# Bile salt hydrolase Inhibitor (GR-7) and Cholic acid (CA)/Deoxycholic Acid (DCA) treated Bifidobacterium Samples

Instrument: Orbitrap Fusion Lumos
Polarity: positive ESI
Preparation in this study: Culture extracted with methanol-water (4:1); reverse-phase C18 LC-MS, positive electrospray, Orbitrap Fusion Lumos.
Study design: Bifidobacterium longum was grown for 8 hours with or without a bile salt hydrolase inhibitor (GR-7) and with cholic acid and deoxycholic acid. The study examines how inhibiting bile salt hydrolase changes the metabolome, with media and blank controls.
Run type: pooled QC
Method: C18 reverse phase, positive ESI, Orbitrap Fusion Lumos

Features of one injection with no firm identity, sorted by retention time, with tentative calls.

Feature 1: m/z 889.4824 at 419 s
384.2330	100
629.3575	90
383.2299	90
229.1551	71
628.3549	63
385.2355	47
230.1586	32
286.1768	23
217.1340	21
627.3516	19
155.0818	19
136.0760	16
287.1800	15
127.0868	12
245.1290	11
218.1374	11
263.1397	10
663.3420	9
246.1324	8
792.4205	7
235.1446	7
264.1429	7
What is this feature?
Tentatively CCC(C)C(NC(=O)C1CCCN1C(=O)CNC(=O)C1CCCN1C(=O)C(Cc1ccccc1)NC(=O)C1CCCN1C(=O)C(Cc1ccc(O)cc1)NC(=O)C(N)C(C)C)C(=O)O or a related isomer (C46H64N8O10, [M+H]+).
Fragment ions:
  663.3420: C41H47N2O6+
  629.3575: C38H49N2O6+
  628.3549: C29H50N5O10+
  627.3516: C36H51O9+
  383.2299: C19H27N8O+
  287.1800: C22H23+
  263.1397: C14H19N2O3+
  245.1290: C14H17N2O2+
  235.1446: C13H19N2O2+
  229.1551: C11H21N2O3+
  217.1340: C13H17N2O+
  155.0818: C7H11N2O2+
  136.0760: C8H10NO+
  127.0868: C6H11N2O+

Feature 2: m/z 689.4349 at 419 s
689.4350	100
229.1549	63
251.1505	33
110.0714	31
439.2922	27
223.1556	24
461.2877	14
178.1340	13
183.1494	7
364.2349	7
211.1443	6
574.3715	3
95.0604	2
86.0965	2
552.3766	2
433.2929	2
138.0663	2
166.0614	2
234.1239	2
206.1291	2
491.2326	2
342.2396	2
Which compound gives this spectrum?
Tentatively CC(C)CC(N)C(=O)NC(Cc1cnc[nH]1)C(=O)NC(CC(C)C)C(=O)N1CCCC1C(=O)NC(CC(C)C)C(=O)N1CCCC1C(=O)O or a related isomer (C34H56N8O7, [M+H]+).
Fragment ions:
  689.4350: C34H57N8O7+ precursor
  574.3715: C29H48N7O5+
  461.2877: C23H37N6O4+
  364.2349: C18H30N5O3+
  251.1505: C12H19N4O2+
  229.1549: C11H21N2O3+
  223.1556: C11H19N4O+
  211.1443: C11H19N2O2+
  183.1494: C10H19N2O+
  178.1340: C10H16N3+
  110.0714: C5H8N3+
Possible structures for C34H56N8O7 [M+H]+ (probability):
  CC(C)CC(N)C(=O)NC(Cc1cnc[nH]1)C(=O)NC(CC(C)C)C(=O)N1CCCC1C(=O)NC(CC(C)C)C(=O)N1CCCC1C(=O)O 37%
  none of these 63%

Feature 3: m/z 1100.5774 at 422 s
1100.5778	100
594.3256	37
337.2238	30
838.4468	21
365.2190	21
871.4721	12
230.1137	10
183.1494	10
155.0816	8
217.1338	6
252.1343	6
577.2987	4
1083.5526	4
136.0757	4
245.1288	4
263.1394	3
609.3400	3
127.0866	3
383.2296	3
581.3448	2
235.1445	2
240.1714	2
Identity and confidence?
Ion formula C55H78N11O13+; adduct and structure open.
Fragment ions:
  1100.5778: C55H78N11O13+ precursor
  1083.5526: C55H75N10O13+ loss of NH3
  337.2238: C17H29N4O3+
  263.1394: C14H19N2O3+
  252.1343: C12H18N3O3+
  245.1288: C14H17N2O2+
  240.1714: C12H22N3O2+
  235.1445: C13H19N2O2+
  217.1338: C13H17N2O+
  183.1494: C10H19N2O+
  155.0816: C7H11N2O2+
  136.0757: C8H10NO+
  127.0866: C6H11N2O+

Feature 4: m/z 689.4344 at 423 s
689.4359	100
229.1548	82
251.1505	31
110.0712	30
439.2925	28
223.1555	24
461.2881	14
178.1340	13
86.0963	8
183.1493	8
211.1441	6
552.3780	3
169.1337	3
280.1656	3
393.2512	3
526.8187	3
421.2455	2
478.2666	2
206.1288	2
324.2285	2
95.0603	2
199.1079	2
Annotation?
Tentatively CC(C)CC(N)C(=O)NC(Cc1cnc[nH]1)C(=O)NC(CC(C)C)C(=O)N1CCCC1C(=O)NC(CC(C)C)C(=O)N1CCCC1C(=O)O or a related isomer (C34H56N8O7, [M+H]+).
Fragment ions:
  689.4359: C34H57N8O7+ precursor
  439.2925: C23H35N8O+
  251.1505: C12H19N4O2+
  229.1548: C11H21N2O3+
  223.1555: C11H19N4O+
  211.1441: C11H19N2O2+
  183.1493: C10H19N2O+
  178.1340: C10H16N3+
  110.0712: C5H8N3+
  86.0963: C5H12N+
Possible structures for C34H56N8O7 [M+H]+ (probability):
  CC(C)CC(N)C(=O)NC(Cc1cnc[nH]1)C(=O)NC(CC(C)C)C(=O)N1CCCC1C(=O)NC(CC(C)C)C(=O)N1CCCC1C(=O)O 37%
  none of these 63%

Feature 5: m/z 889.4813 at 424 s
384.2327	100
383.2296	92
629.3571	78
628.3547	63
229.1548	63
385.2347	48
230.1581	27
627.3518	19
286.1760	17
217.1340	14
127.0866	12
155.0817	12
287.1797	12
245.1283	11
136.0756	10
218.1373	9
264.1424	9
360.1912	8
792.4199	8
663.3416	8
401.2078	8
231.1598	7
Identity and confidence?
Tentatively CCC(C)C(NC(=O)C1CCCN1C(=O)CNC(=O)C1CCCN1C(=O)C(Cc1ccccc1)NC(=O)C1CCCN1C(=O)C(Cc1ccc(O)cc1)NC(=O)C(N)C(C)C)C(=O)O or a related isomer (C46H64N8O10, [M+H]+).
Fragment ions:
  663.3416: C41H47N2O6+
  628.3547: C29H50N5O10+
  360.1912: C19H26N3O4+
  287.1797: C22H23+
  286.1760: C13H24N3O4+
  245.1283: C14H17N2O2+
  229.1548: C11H21N2O3+
  217.1340: C13H17N2O+
  155.0817: C7H11N2O2+
  136.0756: C8H10NO+
  127.0866: C6H11N2O+

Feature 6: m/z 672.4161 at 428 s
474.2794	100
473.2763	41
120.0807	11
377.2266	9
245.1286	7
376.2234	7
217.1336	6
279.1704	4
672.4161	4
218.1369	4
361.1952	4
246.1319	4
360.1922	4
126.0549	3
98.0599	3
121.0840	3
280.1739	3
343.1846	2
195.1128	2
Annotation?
Tentatively CC(C)CC(NC(=O)C(Cc1ccccc1)NC(=O)C1CCCN1C(=O)C1CCCN1C(=O)C(NC(=O)C(N)C(C)C)C(C)C)C(=O)O or a related isomer (C35H54N6O7, [M+H]+). Class: Polypeptides. The selected precursor is its M+1 isotope peak.

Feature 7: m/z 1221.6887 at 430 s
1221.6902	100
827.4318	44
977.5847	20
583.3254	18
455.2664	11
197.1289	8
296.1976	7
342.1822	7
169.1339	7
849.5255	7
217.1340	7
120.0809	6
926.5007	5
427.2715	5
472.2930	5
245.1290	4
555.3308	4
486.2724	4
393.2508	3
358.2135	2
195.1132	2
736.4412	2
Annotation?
Ion formula probably C60H93N12O15+.
Fragment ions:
  1221.6902: C60H93N12O15+ precursor
  486.2724: C26H32N9O+
  472.2930: C26H34N9+
  455.2664: C26H31N8+
  393.2508: C21H29N8+
  342.1822: C21H26O4+•
  245.1290: C14H17N2O2+
  217.1340: C13H17N2O+
  197.1289: C10H17N2O2+
  195.1132: C10H15N2O2+
  169.1339: C9H17N2O+
  120.0809: C8H10N+

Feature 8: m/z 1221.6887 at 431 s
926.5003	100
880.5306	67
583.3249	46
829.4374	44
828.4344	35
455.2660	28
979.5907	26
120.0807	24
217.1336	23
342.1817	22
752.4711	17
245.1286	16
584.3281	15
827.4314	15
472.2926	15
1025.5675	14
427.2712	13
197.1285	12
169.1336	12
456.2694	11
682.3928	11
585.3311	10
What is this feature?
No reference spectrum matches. No confident formula. Fragments with one fitting formula: 169.1336 C9H17N2O+, 120.0807 C8H10N+.

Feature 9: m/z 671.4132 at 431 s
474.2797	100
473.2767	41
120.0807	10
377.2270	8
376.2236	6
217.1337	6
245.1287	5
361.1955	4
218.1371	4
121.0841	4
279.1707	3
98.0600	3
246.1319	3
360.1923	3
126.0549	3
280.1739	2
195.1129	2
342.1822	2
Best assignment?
Tentatively CC(C)CC(NC(=O)C(Cc1ccccc1)NC(=O)C1CCCN1C(=O)C1CCCN1C(=O)C(NC(=O)C(N)C(C)C)C(C)C)C(=O)O or a related isomer (C35H54N6O7, [M+H]+).
Fragment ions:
  474.2797: C20H38N6O7+•
  376.2236: C20H30N3O4+
  245.1287: C14H17N2O2+
  217.1337: C13H17N2O+
  120.0807: C8H10N+
Possible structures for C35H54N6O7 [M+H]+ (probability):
  CC(C)CC(NC(=O)C(Cc1ccccc1)NC(=O)C1CCCN1C(=O)C1CCCN1C(=O)C(NC(=O)C(N)C(C)C)C(C)C)C(=O)O 56%
  CCC(C)C(NC(=O)C(Cc1ccccc1)NC(=O)C1CCCN1C(=O)C1CCCN1C(=O)C(NC(=O)C(N)C(C)C)C(C)C)C(=O)O (in silico) 5%
  none of these 39%

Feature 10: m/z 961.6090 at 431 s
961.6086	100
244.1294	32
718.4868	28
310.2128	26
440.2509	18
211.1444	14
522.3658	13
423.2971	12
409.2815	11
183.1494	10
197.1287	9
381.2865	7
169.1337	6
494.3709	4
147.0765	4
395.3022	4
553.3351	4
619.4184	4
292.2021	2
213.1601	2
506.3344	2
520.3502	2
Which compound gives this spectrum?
Ion formula probably C47H81N10O11+.
Fragment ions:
  961.6086: C47H81N10O11+ precursor
  395.3022: C21H39N4O3+
  381.2865: C20H37N4O3+
  310.2128: C16H28N3O3+
  292.2021: C16H26N3O2+
  213.1601: C11H21N2O2+
  211.1444: C11H19N2O2+
  197.1287: C10H17N2O2+
  183.1494: C10H19N2O+
  169.1337: C9H17N2O+
  147.0765: C5H11N2O3+

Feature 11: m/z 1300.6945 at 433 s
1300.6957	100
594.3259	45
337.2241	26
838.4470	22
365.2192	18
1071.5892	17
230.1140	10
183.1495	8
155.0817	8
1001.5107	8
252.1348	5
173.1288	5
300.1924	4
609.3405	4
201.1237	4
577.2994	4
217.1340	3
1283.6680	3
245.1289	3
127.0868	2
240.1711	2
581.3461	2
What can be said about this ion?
Ion formula probably C64H94N13O16+.
Fragment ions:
  1300.6957: C64H94N13O16+ precursor
  1283.6680: C64H91N12O16+ loss of NH3
  365.2192: C19H25N8+
  337.2241: C17H29N4O3+
  252.1348: C12H18N3O3+
  245.1289: C14H17N2O2+
  240.1711: C12H22N3O2+
  217.1340: C13H17N2O+
  201.1237: C9H17N2O3+
  183.1495: C10H19N2O+
  173.1288: C8H17N2O2+
  155.0817: C7H11N2O2+
  127.0868: C6H11N2O+

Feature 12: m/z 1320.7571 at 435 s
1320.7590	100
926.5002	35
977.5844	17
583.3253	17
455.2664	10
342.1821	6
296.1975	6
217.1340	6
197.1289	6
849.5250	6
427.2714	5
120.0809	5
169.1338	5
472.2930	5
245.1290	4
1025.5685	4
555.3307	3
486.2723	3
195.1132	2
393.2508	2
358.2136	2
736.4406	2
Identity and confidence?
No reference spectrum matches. No confident formula. Fragments with one fitting formula: 169.1338 C9H17N2O+, 120.0809 C8H10N+.

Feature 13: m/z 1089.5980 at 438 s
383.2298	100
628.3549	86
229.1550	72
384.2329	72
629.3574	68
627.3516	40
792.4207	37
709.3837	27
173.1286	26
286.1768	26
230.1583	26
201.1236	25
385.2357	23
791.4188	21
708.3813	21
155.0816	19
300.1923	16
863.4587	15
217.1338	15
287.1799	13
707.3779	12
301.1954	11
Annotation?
Tentatively CCC(C)C(NC(=O)C1CCCN1C(=O)CNC(=O)C1CCCN1C(=O)C(Cc1ccccc1)NC(=O)C1CCCN1C(=O)C(Cc1ccc(O)cc1)NC(=O)C(NC(=O)C(CC(C)C)NC(=O)C(N)CO)C(C)C)C(=O)O or a related isomer (C55H80N10O13, [M+H]+).
Fragment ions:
  301.1954: C23H25+
  287.1799: C22H23+
  229.1550: C11H21N2O3+
  217.1338: C13H17N2O+
  201.1236: C9H17N2O3+
  173.1286: C8H17N2O2+
  155.0816: C7H11N2O2+

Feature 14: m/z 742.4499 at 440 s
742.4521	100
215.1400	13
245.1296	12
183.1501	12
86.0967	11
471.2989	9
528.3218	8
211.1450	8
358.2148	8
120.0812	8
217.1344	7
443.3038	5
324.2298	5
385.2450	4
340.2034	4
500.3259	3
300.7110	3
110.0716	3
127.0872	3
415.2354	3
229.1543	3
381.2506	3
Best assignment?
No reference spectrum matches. No confident formula. Fragments with one fitting formula: 110.0716 C5H8N3+, 86.0967 C5H12N+.

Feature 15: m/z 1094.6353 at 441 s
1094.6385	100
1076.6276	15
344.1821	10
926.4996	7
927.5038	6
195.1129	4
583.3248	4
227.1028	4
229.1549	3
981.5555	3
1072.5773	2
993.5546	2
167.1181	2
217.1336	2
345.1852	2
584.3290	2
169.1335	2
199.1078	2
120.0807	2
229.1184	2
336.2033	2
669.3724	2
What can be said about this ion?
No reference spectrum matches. No confident formula. Fragments with one fitting formula: 169.1335 C9H17N2O+, 167.1181 C9H15N2O+, 120.0807 C8H10N+.
